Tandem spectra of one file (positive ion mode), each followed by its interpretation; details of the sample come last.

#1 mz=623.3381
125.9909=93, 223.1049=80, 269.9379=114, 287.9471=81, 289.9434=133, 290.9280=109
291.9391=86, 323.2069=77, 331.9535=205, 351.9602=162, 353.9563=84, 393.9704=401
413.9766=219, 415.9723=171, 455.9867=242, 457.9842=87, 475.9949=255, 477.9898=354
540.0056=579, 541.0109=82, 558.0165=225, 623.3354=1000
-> Tentative composition C27H48N6NaO9+. Retention time: 5.6 min.

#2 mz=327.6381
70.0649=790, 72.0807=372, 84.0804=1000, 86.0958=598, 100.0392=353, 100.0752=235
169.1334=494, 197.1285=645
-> By mass alone: 100.0392 C4H6NO2+, 86.0958 C5H12N+, 84.0804 C5H10N+, 72.0807 C4H10N+, 70.0649 C4H8N+. Often a marker: 86.0958 (leucine or isoleucine immonium), 84.0804 (lysine or pipecolate immonium), 70.0649 (proline immonium); isomers are possible. No confident formula. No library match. Retention time: 4.4 min.

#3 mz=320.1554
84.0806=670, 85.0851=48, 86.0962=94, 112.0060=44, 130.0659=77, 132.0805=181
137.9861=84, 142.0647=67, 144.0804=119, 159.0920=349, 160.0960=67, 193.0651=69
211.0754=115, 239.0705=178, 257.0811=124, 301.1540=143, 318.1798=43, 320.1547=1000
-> By mass alone: 130.0659 C9H8N+, 86.0962 C5H12N+, 84.0806 C5H10N+. Often a marker: 84.0806 (lysine or pipecolate immonium); isomers are possible. No confident formula. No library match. Retention time: 6.1 min.

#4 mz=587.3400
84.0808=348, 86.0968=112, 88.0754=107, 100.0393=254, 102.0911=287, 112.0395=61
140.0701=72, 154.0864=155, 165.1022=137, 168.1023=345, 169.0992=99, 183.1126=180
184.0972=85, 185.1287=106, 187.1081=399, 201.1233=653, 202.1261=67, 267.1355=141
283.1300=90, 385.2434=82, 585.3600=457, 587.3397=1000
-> Likely desmethylenylnocardamine, O=C1CCC(=O)N(O)CCCCCNC(=O)CCC(=O)N(O)CCCCNC(=O)CCC(=O)N(O)CCCCCN1 (C26H46N6O9, [M+H]+). Class: Macrolactams. Retention time: 5.8 min.
Ranked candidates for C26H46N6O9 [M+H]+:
  desmethylenylnocardamine, O=C1CCC(=O)N(O)CCCCCNC(=O)CCC(=O)N(O)CCCCNC(=O)CCC(=O)N(O)CCCCCN1 86%
  none of these 14%
Peak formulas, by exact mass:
  84.0808 = C5H10N+
  86.0968 = C5H12N+
  88.0754 = C4H10NO+
  100.0393 = C4H6NO2+
  102.0911 = C5H12NO+
  112.0395 = C5H6NO2+
  140.0701 = C7H10NO2+
  154.0864 = C8H12NO2+
  165.1022 = C9H13N2O+
  168.1023 = C9H14NO2+
  183.1126 = C9H15N2O2+
  184.0972 = C9H14NO3+
  185.1287 = C9H17N2O2+
  187.1081 = C8H15N2O3+
  201.1233 = C9H17N2O3+
  587.3397 = C26H47N6O9+ precursor

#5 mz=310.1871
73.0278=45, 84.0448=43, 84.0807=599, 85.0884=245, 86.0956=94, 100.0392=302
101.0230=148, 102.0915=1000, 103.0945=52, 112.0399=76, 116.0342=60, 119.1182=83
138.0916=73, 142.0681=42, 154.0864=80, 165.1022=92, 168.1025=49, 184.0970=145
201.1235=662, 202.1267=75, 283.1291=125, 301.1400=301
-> By mass alone: 119.1182 C5H15N2O+, 101.0230 C4H5O3+, 100.0392 C4H6NO2+, 86.0956 C5H12N+, 84.0807 C5H10N+. Often a marker: 84.0807 (lysine or pipecolate immonium); isomers are possible. Tentative formulas, best first: C14H24N5O3+ 0.19. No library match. Retention time: 5.4 min.

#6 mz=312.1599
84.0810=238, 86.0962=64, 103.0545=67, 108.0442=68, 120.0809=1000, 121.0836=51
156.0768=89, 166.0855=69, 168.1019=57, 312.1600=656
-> Ion C19H22NO3+, likely [M+H]+ of C19H21NO3; structure open. Retention time: 5.9 min.
Peak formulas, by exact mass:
  84.0810 = C5H10N+
  86.0962 = C5H12N+
  103.0545 = C8H7+
  108.0442 = C6H6NO+
  120.0809 = C8H10N+
  166.0855 = C9H12NO2+
  168.1019 = C9H14NO2+
  312.1600 = C19H22NO3+ precursor

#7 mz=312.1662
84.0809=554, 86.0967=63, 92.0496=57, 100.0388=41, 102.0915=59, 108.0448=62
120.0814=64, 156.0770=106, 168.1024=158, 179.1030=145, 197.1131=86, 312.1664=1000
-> By mass alone: 100.0388 C4H6NO2+, 92.0496 C6H6N+, 86.0967 C5H12N+, 84.0809 C5H10N+. Often a marker: 84.0809 (lysine or pipecolate immonium); isomers are possible. Tentative formulas, best first: C12H26NO8+ 0.28. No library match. Retention time: 6.1 min.

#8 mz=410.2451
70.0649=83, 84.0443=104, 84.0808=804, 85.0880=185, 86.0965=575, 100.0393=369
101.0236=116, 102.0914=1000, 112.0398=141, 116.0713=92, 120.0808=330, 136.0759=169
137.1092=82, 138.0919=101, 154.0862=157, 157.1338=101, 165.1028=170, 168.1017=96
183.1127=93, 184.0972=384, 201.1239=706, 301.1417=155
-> By mass alone: 138.0919 C8H12NO+, 120.0808 C8H10N+, 116.0713 C5H10NO2+, 112.0398 C5H6NO2+, 101.0236 C4H5O3+, 100.0393 C4H6NO2+, 86.0965 C5H12N+, 84.0808 C5H10N+, 84.0443 C4H6NO+, 70.0649 C4H8N+. Often a marker: 120.0808 (phenylalanine immonium), 86.0965 (leucine or isoleucine immonium), 84.0808 (lysine or pipecolate immonium); isomers are possible. Tentative formulas, best first: C24H32N3O3+ 0.16. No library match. Retention time: 6.0 min.

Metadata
Species: Pseudoalteromonas
Mass spectrometer: impact II
Preparation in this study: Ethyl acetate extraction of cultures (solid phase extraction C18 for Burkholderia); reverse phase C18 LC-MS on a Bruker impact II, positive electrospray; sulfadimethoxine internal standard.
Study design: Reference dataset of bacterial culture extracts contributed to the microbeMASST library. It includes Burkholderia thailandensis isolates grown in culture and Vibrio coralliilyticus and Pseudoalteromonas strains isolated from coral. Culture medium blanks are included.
Run details: material: bacterial culture from coral isolate; extract: dried (lyophilized) material
